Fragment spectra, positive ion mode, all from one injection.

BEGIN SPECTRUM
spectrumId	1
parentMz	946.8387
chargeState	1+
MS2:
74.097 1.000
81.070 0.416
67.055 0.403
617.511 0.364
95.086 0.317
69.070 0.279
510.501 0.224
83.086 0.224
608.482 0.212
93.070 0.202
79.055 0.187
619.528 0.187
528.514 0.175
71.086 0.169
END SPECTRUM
Fragments with one fitting formula: 95.086 C7H11+, 93.070 C7H9+, 83.086 C6H11+, 81.070 C6H9+, 79.055 C6H7+, 74.097 C4H12N+, 71.086 C5H11+, 69.070 C5H9+, 67.055 C5H7+. No confident formula. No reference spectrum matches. RT = 4.5 min

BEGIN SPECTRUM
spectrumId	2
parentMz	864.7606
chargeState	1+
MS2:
444.379 1.000
573.487 0.983
81.070 0.668 = C6H9+
551.503 0.662 = C35H67O4+
591.497 0.658
67.055 0.627 = C5H7+
95.086 0.616 = C7H11+
261.221 0.606 = C18H29O+
426.364 0.463
71.086 0.444 = C5H11+
93.070 0.420 = C7H9+
79.055 0.403 = C6H7+
69.070 0.330 = C5H9+
109.101 0.330 = C8H13+
END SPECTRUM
Best ion formula, uncertain: C53H102NO7+. (p = 0.73). RT = 3.7 min

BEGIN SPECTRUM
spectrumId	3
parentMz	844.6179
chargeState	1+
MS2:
184.073 1.000
86.097 0.279 = C5H12N+
125.000 0.201
386.378 0.173 = C25H49NNa+
484.355 0.114
358.346 0.080 = C23H45NNa+
404.388 0.078
60.082 0.059 = C3H10N+
844.612 0.053 = C48H88NNaO7P+ (precursor)
456.324 0.051
185.077 0.049
END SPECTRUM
Best ion formula, uncertain: C48H88NNaO7P+. This ion alone may not settle the call. (p = 0.84). RT = 3.8 min

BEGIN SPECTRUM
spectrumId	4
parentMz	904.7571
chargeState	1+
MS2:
81.070 1.000 = C6H9+
193.123 0.895 = C12H17O2+
95.086 0.843 = C7H11+
67.055 0.835 = C5H7+
484.414 0.555
69.071 0.521 = C5H9+
93.070 0.486 = C7H9+
71.086 0.479 = C5H11+
577.521 0.461 = C37H69O4+
631.489 0.434
79.055 0.397 = C6H7+
291.195 0.391
83.086 0.359 = C6H11+
605.554 0.351 = C39H73O4+
END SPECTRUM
Best ion formula, uncertain: C55H102NO8+. RT = 3.8 min

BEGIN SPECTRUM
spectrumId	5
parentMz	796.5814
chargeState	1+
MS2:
655.565 1.000 = C43H75O4+
358.347 0.235 = C25H44N+
67.055 0.235 = C5H7+
91.055 0.223 = C7H7+
81.070 0.217 = C6H9+
57.071 0.204 = C4H9+
95.086 0.196 = C7H11+
71.086 0.190 = C5H11+
184.073 0.174 = C5H15NO4P+
376.356 0.166
79.055 0.146 = C6H7+
456.324 0.131 = C25H47NO4P+
105.070 0.130 = C8H9+
93.070 0.123 = C7H9+
END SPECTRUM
Best ion formula, uncertain: C45H83NO8P+. (p = 0.87). RT = 3.6 min

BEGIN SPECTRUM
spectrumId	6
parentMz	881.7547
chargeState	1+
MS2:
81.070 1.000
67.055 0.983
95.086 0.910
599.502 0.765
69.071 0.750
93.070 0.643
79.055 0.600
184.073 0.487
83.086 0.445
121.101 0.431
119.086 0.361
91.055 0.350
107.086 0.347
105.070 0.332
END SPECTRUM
Fragments with one fitting formula: 121.101 C9H13+, 119.086 C9H11+, 107.086 C8H11+, 105.070 C8H9+, 95.086 C7H11+, 93.070 C7H9+, 91.055 C7H7+, 83.086 C6H11+, 81.070 C6H9+, 79.055 C6H7+, 69.071 C5H9+, 67.055 C5H7+. Possible markers: 91.055 (benzyl or tropylium). No confident formula. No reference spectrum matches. RT = 3.7 min

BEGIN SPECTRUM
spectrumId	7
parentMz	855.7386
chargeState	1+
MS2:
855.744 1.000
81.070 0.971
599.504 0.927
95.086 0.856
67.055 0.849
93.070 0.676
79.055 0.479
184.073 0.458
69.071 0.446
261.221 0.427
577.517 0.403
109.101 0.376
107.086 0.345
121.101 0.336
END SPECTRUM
Fragments with one fitting formula: 121.101 C9H13+, 109.101 C8H13+, 107.086 C8H11+, 95.086 C7H11+, 93.070 C7H9+, 81.070 C6H9+, 79.055 C6H7+, 69.071 C5H9+, 67.055 C5H7+. No confident formula. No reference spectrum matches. RT = 4.0 min

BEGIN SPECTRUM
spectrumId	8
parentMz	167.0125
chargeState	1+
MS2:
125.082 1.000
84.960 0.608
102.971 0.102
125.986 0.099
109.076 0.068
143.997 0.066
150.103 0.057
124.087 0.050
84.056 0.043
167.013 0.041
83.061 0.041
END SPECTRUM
No confident formula. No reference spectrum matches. RT = 3.9 min

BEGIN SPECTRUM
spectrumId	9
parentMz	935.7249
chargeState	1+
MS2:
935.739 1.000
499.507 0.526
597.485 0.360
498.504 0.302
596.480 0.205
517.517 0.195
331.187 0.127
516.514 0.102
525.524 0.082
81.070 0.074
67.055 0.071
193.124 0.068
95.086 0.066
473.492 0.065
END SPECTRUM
Fragments with one fitting formula: 95.086 C7H11+, 81.070 C6H9+, 67.055 C5H7+. No confident formula. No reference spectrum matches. RT = 4.8 min

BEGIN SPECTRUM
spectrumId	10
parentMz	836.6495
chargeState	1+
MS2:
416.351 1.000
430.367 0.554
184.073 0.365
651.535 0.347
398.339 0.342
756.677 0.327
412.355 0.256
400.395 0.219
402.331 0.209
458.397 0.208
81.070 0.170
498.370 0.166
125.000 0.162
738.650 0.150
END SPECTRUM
Fragments with one fitting formula: 81.070 C6H9+. No confident formula. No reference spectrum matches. RT = 3.8 min

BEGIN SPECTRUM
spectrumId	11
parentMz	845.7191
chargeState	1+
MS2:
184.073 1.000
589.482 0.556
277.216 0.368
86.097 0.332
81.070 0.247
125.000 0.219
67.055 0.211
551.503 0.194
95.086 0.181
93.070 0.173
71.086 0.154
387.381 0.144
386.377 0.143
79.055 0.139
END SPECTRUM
Fragments with one fitting formula: 95.086 C7H11+, 93.070 C7H9+, 86.097 C5H12N+, 81.070 C6H9+, 79.055 C6H7+, 71.086 C5H11+, 67.055 C5H7+. No confident formula. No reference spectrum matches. RT = 3.9 min

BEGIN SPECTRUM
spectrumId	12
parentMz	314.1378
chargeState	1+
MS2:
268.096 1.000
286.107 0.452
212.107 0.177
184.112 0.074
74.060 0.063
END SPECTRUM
C18H19NO4, seen as [M+H]+; assigned to Coumarin 314, CCOC(=O)c1cc2cc3c4c(c2oc1=O)CCCN4CCC3. RT = 4.6 min

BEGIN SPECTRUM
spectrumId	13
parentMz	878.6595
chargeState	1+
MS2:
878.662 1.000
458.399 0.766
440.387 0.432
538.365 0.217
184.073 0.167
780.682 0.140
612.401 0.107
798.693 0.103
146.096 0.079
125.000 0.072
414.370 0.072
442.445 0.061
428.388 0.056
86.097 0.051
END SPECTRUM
Fragments with one fitting formula: 146.096 C10H12N+, 86.097 C5H12N+. No confident formula. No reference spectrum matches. RT = 3.5 min

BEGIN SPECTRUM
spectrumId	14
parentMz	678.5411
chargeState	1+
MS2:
537.525 1.000 = C35H69O3+
292.300 0.696 = C20H38N+
57.071 0.531 = C4H9+
71.086 0.413 = C5H11+
85.102 0.253 = C6H13+
57.034 0.170 = C3H5O+
264.269 0.166 = C18H34N+
82.066 0.147 = C5H8N+
660.664 0.127
282.279 0.117 = C18H36NO+
67.055 0.110 = C5H7+
95.086 0.088 = C7H11+
55.055 0.077 = C4H7+
310.310 0.065
END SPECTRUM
Likely the lipid PE O-32:0 (C37H76NO7P, [M+H]+). (p = 0.86). RT = 4.1 min

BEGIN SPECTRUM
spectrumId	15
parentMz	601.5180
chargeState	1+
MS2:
601.517 1.000 = C39H69O4+ (precursor)
81.070 0.482 = C6H9+
67.055 0.465 = C5H7+
95.086 0.426 = C7H11+
69.071 0.246 = C5H9+
93.070 0.184 = C7H9+
79.055 0.169 = C6H7+
55.055 0.157 = C4H7+
83.086 0.147 = C6H11+
57.071 0.135 = C4H9+
109.102 0.132 = C8H13+
97.102 0.126 = C7H13+
121.101 0.120 = C9H13+
107.086 0.090 = C8H11+
END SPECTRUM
Likely formula C39H70O5 ([M+H-H2O]+, ion C39H69O4+). (p = 0.89). RT = 4.7 min

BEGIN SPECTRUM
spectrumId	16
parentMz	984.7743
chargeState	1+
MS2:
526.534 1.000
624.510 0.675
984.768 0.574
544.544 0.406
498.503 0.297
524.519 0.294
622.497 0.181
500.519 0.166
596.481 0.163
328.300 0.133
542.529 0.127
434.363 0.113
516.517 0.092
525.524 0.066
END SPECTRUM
No confident formula. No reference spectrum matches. RT = 4.5 min

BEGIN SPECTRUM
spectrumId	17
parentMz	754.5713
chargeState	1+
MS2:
613.554 1.000
283.263 0.910 = C18H35O2+
57.071 0.677 = C4H9+
71.086 0.585 = C5H11+
85.102 0.408 = C6H13+
57.034 0.210 = C3H5O+
69.070 0.153 = C5H9+
316.299 0.134
81.070 0.133 = C6H9+
55.055 0.123 = C4H7+
67.055 0.094 = C5H7+
95.086 0.092 = C7H11+
472.486 0.087
97.102 0.083 = C7H13+
END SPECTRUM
Best ion formula, uncertain: C43H81NO7P+. This scan alone may not settle the call. (p = 0.78). RT = 4.8 min

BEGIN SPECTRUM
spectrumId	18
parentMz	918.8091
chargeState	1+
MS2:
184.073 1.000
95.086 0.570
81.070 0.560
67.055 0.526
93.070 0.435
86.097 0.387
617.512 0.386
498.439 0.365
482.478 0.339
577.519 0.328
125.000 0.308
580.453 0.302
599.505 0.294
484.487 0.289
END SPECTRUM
Fragments with one fitting formula: 95.086 C7H11+, 93.070 C7H9+, 86.097 C5H12N+, 81.070 C6H9+, 67.055 C5H7+. No confident formula. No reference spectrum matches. RT = 3.4 min

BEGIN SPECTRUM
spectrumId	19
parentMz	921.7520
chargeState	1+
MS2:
921.750 1.000 = C57H102NaO7+ (precursor)
81.070 0.154 = C6H9+
95.086 0.132 = C7H11+
67.055 0.127 = C5H7+
69.070 0.093 = C5H9+
485.492 0.078
79.055 0.067 = C6H7+
83.086 0.065 = C6H11+
93.070 0.064 = C7H9+
583.468 0.050
109.101 0.050 = C8H13+
484.486 0.045
620.530 0.043
97.101 0.040 = C7H13+
END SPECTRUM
Best ion formula, uncertain: C57H102NaO7+. RT = 3.8 min

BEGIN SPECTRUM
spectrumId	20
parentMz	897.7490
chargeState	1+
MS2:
897.750 1.000 = C55H102NaO7+ (precursor)
615.498 0.957
277.216 0.586 = C16H30NaO2+
67.055 0.490 = C5H7+
81.070 0.468 = C6H9+
95.086 0.371 = C7H11+
603.533 0.370 = C37H72NaO4+
93.070 0.338 = C7H9+
69.071 0.283 = C5H9+
79.055 0.280 = C6H7+
71.086 0.228 = C5H11+
107.086 0.206 = C8H11+
179.143 0.173 = C12H19O+
83.086 0.173 = C6H11+
END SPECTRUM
Best ion formula, uncertain: C55H102NaO7+. RT = 4.6 min

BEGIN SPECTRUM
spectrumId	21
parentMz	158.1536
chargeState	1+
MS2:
158.154 1.000 = C9H20NO+ (precursor)
102.092 0.317 = C5H12NO+
57.071 0.135 = C4H9+
87.056 0.122
112.076 0.059
70.066 0.047 = C4H8N+
100.076 0.038 = C5H10NO+
59.061 0.038
74.024 0.028
84.081 0.026 = C5H10N+
95.086 0.025 = C7H11+
99.056 0.025
104.141 0.024
67.055 0.022 = C5H7+
END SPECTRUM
Likely formula C9H19NO ([M+H]+, ion C9H20NO+). (p = 0.73). RT = 3.9 min

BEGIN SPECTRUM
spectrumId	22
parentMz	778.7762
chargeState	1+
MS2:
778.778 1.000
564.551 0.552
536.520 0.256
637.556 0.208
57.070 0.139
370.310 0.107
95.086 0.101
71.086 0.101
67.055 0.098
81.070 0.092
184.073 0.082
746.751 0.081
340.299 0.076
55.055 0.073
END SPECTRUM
Fragments with one fitting formula: 95.086 C7H11+, 81.070 C6H9+, 71.086 C5H11+, 67.055 C5H7+, 57.070 C4H9+, 55.055 C4H7+. No confident formula. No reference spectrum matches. RT = 4.8 min

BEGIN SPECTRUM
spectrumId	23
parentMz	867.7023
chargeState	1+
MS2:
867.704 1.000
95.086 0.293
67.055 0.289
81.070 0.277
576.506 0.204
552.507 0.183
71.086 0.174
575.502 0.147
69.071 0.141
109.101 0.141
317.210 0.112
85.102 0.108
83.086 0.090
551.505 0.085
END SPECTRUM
Fragments with one fitting formula: 109.101 C8H13+, 95.086 C7H11+, 85.102 C6H13+, 83.086 C6H11+, 81.070 C6H9+, 71.086 C5H11+, 69.071 C5H9+, 67.055 C5H7+. No confident formula. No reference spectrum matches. RT = 4.6 min

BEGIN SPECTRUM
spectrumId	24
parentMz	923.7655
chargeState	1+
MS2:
923.766 1.000 = C57H104NaO7+ (precursor)
81.070 0.130 = C6H9+
67.055 0.128 = C5H7+
95.086 0.107 = C7H11+
69.071 0.102 = C5H9+
93.070 0.075 = C7H9+
83.086 0.066 = C6H11+
109.102 0.063 = C8H13+
71.086 0.057 = C5H11+
107.086 0.051 = C8H11+
641.514 0.042
79.055 0.041 = C6H7+
121.102 0.038 = C9H13+
105.070 0.035 = C8H9+
END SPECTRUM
Best ion formula, uncertain: C57H104NaO7+. (p = 0.62). RT = 4.6 min

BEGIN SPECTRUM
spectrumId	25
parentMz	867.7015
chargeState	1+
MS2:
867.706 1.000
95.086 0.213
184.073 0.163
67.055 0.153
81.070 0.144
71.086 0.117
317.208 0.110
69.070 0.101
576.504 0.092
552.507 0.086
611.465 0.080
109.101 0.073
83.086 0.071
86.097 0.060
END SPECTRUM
Fragments with one fitting formula: 109.101 C8H13+, 95.086 C7H11+, 86.097 C5H12N+, 83.086 C6H11+, 81.070 C6H9+, 71.086 C5H11+, 69.070 C5H9+, 67.055 C5H7+. No confident formula. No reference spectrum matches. RT = 3.7 min

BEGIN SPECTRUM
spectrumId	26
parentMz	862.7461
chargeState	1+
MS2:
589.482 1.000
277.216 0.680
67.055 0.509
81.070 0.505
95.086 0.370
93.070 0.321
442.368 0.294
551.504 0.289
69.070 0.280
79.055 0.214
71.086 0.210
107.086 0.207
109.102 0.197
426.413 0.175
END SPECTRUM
Fragments with one fitting formula: 109.102 C8H13+, 107.086 C8H11+, 95.086 C7H11+, 93.070 C7H9+, 81.070 C6H9+, 79.055 C6H7+, 71.086 C5H11+, 69.070 C5H9+, 67.055 C5H7+. No confident formula. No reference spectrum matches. RT = 3.9 min

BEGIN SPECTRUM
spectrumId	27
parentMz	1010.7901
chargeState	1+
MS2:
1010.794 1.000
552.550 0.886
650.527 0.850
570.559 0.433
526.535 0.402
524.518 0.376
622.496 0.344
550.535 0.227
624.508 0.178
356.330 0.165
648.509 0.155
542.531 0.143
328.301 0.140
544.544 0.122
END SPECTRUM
No confident formula. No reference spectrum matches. RT = 4.3 min

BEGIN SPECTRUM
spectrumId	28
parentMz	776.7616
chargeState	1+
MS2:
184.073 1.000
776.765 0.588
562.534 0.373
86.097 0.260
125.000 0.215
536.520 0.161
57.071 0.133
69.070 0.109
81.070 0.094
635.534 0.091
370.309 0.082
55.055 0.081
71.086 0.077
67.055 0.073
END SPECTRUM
Fragments with one fitting formula: 86.097 C5H12N+, 81.070 C6H9+, 71.086 C5H11+, 69.070 C5H9+, 67.055 C5H7+, 57.071 C4H9+, 55.055 C4H7+. No confident formula. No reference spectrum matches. RT = 4.3 min

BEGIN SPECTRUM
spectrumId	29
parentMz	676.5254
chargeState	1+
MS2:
535.509 1.000 = C35H67O3+
57.071 0.369 = C4H9+
71.086 0.249 = C5H11+
69.071 0.179 = C5H9+
85.102 0.169 = C6H13+
55.055 0.122 = C4H7+
57.034 0.114 = C3H5O+
83.086 0.113 = C6H11+
97.102 0.087 = C7H13+
292.298 0.068
184.073 0.061 = C5H15NO4P+
67.055 0.059 = C5H7+
81.070 0.058 = C6H9+
95.086 0.049 = C7H11+
END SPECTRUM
Best ion formula, uncertain: C37H75NO7P+. Likely class: Glycerophospholipids. (p = 0.80). RT = 3.8 min

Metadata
MS platform: Q Exactive Plus
Method: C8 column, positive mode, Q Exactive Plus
Run type: standard
Title: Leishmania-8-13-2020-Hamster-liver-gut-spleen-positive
